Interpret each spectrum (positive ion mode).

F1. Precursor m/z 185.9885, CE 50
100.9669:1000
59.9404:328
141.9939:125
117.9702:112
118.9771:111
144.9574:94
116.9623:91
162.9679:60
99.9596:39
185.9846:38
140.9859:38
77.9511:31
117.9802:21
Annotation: Reads as inorganic or metal-containing ion. Estimated probability 0.80. The spectrum may be mixed. Eluted at 16.4 min.

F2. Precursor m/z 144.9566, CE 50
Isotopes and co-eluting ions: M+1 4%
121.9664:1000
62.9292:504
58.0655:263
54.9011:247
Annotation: Reads as inorganic or metal-containing ion. Estimated probability 0.80. Eluted at 16.4 min.

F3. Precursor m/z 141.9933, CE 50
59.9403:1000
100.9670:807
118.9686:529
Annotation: Reads as inorganic or metal-containing ion. A better scan would help confirm this. Estimated probability 0.78. Eluted at 16.4 min.

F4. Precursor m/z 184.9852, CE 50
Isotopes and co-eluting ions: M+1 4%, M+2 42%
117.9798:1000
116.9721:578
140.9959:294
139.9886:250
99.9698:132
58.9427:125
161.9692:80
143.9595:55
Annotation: Reads as inorganic or metal-containing ion. Estimated probability 0.80. Eluted at 16.4 min.

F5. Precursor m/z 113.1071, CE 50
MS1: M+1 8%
113.1072:1000 [C6H13N2+ (precursor)]
70.0650:279 [C4H8N+ (C2H5N lost)]
96.0804:229 [C6H10N+ (NH3 lost)]
71.9254:39
107.8470:36
Annotation: C6H13N2+; most likely C6H12N2 as [M+H]+. No structure assigned. Estimated probability 0.88. Eluted at 16.4 min.

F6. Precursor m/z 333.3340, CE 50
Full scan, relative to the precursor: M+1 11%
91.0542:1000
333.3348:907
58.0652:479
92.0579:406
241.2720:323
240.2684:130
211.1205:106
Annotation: Likely Benzyl-dimethyl-tetradecylammonium, CCCCCCCCCCCCCC[N+](C)(C)Cc1ccccc1 or a close isomer (C23H42N, [M]+). Class: Benzene and substituted derivatives. What was isolated is the M+1 isotope of that ion. Estimated probability 0.90. Eluted at 16.4 min.

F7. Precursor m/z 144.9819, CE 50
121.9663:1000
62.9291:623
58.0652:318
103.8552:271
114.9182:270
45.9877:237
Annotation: Reads as inorganic or metal-containing ion. A better scan would help confirm this. Estimated probability 0.78. The spectrum may be mixed. Eluted at 16.4 min.

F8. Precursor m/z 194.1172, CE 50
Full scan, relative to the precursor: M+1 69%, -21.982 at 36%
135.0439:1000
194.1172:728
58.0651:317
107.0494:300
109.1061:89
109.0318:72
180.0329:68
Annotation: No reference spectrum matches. No formula scored well. Losses from the precursor: C3H9N to 135.0439. Eluted at 16.4 min.

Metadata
Instrument: Thermo Orbitrap Exploris 240
Run details: run type: blank
Dataset: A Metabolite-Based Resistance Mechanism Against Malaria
